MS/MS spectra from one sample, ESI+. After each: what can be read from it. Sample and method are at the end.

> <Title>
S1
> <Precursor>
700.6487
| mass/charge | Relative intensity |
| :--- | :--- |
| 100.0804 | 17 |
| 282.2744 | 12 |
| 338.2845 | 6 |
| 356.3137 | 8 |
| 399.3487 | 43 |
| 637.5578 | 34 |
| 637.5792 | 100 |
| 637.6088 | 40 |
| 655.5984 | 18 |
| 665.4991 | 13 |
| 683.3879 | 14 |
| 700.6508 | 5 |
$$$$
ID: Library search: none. Tentative formulas, best first: C42H86NO6+ (score 0.18, explains 53%). Retention time: 2264 s.

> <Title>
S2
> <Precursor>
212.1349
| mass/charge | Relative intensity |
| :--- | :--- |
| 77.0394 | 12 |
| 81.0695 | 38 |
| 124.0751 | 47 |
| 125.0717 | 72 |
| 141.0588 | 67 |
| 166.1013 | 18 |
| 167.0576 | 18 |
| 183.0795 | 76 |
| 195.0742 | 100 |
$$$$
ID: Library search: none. Formula: undetermined. Retention time: 2281 s.

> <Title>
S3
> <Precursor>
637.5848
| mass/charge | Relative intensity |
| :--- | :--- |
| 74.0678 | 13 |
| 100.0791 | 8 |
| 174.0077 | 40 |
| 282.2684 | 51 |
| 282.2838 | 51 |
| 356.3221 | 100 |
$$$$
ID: Tentative composition C39H77N2O4+. Another ion of the same compound would help confirm this. Retention time: 2256 s.

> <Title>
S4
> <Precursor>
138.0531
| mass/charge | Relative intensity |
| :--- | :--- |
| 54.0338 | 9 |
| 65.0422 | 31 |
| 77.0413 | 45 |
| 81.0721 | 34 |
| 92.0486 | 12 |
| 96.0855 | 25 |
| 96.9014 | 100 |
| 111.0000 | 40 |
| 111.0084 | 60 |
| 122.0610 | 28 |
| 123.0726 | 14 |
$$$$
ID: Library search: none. Formula: undetermined. Precursor loses CH2O2 to 92.0486. Small ions: 54.0338 C3H4N+. Retention time: 2249 s.

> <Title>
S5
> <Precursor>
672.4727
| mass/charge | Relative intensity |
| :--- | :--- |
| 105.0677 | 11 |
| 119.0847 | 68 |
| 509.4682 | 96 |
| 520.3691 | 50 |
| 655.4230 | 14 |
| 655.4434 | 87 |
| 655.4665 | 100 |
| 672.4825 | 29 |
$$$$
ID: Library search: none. Tentative formulas, best first: C42H62N3O4+ (score 0.22, explains 86%). Retention time: 2293 s.

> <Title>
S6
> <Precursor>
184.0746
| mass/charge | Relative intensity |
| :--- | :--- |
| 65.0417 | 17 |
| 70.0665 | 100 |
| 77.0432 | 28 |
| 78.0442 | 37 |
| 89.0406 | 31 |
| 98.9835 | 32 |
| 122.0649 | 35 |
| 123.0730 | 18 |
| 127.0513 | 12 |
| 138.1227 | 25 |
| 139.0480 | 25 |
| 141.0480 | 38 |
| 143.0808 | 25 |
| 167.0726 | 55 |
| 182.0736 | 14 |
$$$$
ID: Tentative composition C12H10NO+. Retention time: 2285 s.

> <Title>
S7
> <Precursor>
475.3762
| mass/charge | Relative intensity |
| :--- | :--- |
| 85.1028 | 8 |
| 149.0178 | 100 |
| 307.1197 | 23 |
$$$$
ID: Tentative composition C30H51O4+. Retention time: 2284 s.

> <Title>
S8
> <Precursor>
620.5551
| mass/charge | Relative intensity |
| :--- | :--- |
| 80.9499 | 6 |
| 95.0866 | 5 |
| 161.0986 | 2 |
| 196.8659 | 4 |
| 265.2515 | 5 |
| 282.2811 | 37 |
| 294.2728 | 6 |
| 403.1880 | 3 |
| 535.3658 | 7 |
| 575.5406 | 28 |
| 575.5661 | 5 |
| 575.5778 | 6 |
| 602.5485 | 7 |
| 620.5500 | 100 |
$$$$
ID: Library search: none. Tentative formulas, best first: C39H74NO4+ (score 0.12, explains 56%). Precursor loses H2O to 602.5485. Small ions: 95.0866 C7H11+. Retention time: 2247 s.

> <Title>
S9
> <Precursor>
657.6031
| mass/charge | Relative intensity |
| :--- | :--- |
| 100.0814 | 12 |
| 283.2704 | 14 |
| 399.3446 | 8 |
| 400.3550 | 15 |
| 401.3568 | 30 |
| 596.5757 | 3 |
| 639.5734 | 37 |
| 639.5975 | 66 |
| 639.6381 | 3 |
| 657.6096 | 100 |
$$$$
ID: Ion formula C39H79N2O5+; adduct and structure open. The selected precursor is its M+2 isotope peak. Retention time: 2268 s.

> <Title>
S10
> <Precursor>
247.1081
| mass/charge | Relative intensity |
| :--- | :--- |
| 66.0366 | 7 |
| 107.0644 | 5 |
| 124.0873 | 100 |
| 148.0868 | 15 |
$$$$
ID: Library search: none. Tentative formulas, best first: C13H15N2O3+ (score 0.35, explains 49%). Retention time: 2285 s.

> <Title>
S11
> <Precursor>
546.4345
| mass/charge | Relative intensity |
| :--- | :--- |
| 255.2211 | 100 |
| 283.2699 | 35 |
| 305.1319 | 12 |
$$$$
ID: Tentative composition C30H60NO7+. Confidence 0.75. Retention time: 2264 s.

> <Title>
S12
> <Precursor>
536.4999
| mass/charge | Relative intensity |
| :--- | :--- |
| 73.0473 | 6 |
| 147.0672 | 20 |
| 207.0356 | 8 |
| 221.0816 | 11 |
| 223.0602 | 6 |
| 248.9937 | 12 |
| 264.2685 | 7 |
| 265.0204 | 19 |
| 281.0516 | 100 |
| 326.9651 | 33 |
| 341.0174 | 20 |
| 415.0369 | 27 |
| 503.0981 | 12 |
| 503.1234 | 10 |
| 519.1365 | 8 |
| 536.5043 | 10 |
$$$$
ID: Likely siloxane background ion. Confidence 0.95. Retention time: 2264 s.

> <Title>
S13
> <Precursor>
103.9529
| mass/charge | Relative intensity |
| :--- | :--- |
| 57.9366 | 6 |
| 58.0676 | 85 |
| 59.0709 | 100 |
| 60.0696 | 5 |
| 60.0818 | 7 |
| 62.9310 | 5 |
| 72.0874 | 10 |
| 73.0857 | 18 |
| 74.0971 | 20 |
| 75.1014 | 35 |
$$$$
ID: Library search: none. Formula: undetermined. Retention time: 2276 s.

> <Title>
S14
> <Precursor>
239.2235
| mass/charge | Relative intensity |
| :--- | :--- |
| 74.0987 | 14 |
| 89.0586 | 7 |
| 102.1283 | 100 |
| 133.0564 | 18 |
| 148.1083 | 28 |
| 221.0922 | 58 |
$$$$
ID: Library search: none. Formula: undetermined. Small ions: 102.1283 C6H16N+. Retention time: 2281 s.

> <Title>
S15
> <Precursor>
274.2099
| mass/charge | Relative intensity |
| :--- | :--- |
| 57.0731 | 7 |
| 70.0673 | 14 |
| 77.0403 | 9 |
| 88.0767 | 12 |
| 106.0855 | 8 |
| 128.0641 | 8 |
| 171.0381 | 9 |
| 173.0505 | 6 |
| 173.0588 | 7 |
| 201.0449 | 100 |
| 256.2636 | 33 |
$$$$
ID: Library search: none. Formula: undetermined. Small ions: 106.0855 C4H12NO2+. Retention time: 2284 s.

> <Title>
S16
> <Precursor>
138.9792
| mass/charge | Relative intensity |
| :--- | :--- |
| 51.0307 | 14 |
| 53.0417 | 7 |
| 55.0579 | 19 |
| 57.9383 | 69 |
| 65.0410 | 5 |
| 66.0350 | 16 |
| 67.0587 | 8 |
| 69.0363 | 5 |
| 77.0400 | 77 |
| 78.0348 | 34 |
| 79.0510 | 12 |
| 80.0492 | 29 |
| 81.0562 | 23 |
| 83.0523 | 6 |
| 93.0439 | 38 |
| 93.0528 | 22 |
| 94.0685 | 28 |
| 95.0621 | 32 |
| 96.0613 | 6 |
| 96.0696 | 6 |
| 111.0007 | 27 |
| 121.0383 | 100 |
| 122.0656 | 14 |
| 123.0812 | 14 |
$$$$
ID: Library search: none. Formula: undetermined. Retention time: 2282 s.

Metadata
Source given for the study: vinegar
Mass spectrometer: Agilent 5977B,  TripleTOF5600
This injection: material: commercial vinegar
Dataset: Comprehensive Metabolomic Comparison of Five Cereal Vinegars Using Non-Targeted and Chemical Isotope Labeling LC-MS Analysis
Tags: GC-MS, LC-MS
MassIVE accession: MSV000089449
